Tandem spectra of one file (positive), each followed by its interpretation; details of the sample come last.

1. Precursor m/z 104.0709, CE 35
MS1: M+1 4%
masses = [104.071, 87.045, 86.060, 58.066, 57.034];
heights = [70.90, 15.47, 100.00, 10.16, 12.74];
label = ["C4H10NO2+ (precursor)", "C4H7O2+ (NH3 lost)", "C4H8NO+ (H2O lost)", "C3H8N+ (CH2O2 lost)", "C3H5O+ (CH5NO lost)"]
Annotation: [M+H]+ of C4H9NO2; best candidate, uncertain: 3-aminoisobutanoic acid, CC(CN)C(=O)O. (p = 0.62). Retention time: 24.4 min.
Candidates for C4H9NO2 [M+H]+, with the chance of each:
3-aminoisobutanoic acid, CC(CN)C(=O)O 0.62
none of these 0.38

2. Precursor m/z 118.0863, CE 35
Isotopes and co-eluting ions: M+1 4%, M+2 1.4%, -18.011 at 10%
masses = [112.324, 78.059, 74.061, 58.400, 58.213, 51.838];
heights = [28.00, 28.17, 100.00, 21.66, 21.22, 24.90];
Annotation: Composition C5H12NO2+; not identified further. This scan alone may not settle the call. Some main peaks are unassigned, so the spectrum may be mixed. Retention time: 24.4 min.

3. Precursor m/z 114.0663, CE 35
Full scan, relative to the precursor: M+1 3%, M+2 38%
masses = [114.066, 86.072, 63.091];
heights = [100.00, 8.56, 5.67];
label = ["C4H8N3O+ (precursor)", "C3H8N3+ (CO lost)", ""]
Annotation: Ion C4H8N3O+, likely [M+H]+ of C4H7N3O; structure open. This scan alone may not settle the call. (p = 0.77). Retention time: 24.4 min.
Candidates, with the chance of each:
Creatinine, CN1CC(=O)NC1=N as [M+H]+ 0.48
Creatine, CN(CC(=O)O)C(=N)N as [M+H-H2O]+ 0.11
none of these 0.41

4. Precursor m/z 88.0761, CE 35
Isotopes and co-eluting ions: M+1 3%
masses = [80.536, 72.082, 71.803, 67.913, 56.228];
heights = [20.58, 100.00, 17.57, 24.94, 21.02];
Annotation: Ion formula probably C4H10NO+. Retention time: 24.4 min.

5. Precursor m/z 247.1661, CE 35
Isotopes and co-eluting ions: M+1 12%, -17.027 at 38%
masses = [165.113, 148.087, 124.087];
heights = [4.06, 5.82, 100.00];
label = ["C8H13N4+ (C4H6N2 lost)", "C8H10N3+ (C4H9N3 lost)", "C6H10N3+"]
Annotation: Ion formula probably C12H19N6+. (p = 0.74). Retention time: 24.5 min.

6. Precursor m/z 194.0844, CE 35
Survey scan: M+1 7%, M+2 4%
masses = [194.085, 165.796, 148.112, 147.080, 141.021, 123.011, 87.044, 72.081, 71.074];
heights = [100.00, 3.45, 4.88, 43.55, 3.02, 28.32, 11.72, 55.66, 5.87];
label = ["C7H16NO3S+ (precursor)", "", "", "", "", "C3H7O3S+ (C4H9N lost)", "C4H7O2+", "C4H10N+", ""]
Annotation: Ion C7H16NO3S+, likely [M+H-H2O]+ of C7H17NO4S; structure open. This scan alone may not settle the call. (p = 0.71). Retention time: 24.6 min.
Candidates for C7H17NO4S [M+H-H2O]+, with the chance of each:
3-[2-hydroxypropyl(methyl)amino]propane-1-sulfonic acid, CC(O)CN(C)CCCS(=O)(=O)O 0.32
none of these 0.68

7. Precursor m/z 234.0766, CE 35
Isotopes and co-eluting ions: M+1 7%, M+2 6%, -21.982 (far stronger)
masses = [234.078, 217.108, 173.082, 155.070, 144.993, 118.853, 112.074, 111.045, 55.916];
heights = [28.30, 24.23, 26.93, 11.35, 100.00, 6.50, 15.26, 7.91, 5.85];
label = ["C7H17NNaO4S+ (precursor)", "", "", "", "C3H6NaO3S+ (C4H11NO lost)", "", "C4H11NNaO+", "C6H7O2+", ""]
Annotation: [M+Na]+ of C7H17NO4S; best candidate, uncertain: C[N+](C)(CCO)CCCS(=O)(=O)[O-]. Likely class: Organic sulfonic acids and derivatives. (p = 0.59). Retention time: 24.6 min.
Candidates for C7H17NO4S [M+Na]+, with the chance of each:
C[N+](C)(CCO)CCCS(=O)(=O)[O-] 0.59
none of these 0.41

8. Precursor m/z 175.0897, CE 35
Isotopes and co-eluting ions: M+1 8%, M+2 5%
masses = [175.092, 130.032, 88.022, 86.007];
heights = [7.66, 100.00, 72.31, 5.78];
label = ["C7H15N2OS+ (precursor)", "C5H8NOS+ (C2H7N lost)", "C3H6NS+ (C4H9NO lost)", "C3H4NS+ (C4H11NO lost)"]
Annotation: [M+H]+ of C7H14N2OS; best candidate, uncertain: N,N-dimethylmorpholine-4-carbothioamide, CN(C)C(=S)N1CCOCC1. (p = 0.59). Retention time: 24.6 min.
Candidates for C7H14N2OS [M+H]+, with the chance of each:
N,N-dimethylmorpholine-4-carbothioamide, CN(C)C(=S)N1CCOCC1 0.59
none of these 0.41

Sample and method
Organism: Mus musculus
Acquired on: Thermo Q Exactive Orbitrap
Preparation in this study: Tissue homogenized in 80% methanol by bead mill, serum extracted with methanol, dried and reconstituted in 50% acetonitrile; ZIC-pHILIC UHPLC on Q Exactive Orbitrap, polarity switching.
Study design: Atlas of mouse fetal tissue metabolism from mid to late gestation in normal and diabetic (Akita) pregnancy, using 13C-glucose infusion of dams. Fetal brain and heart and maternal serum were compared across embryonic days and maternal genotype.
Treatment: 13C-glucose infusion of dam for 3 hours
Genotype: wild type dam
Health: normal pregnancy (euglycemic)
Time: embryonic day 18
Material: fetal brain
Data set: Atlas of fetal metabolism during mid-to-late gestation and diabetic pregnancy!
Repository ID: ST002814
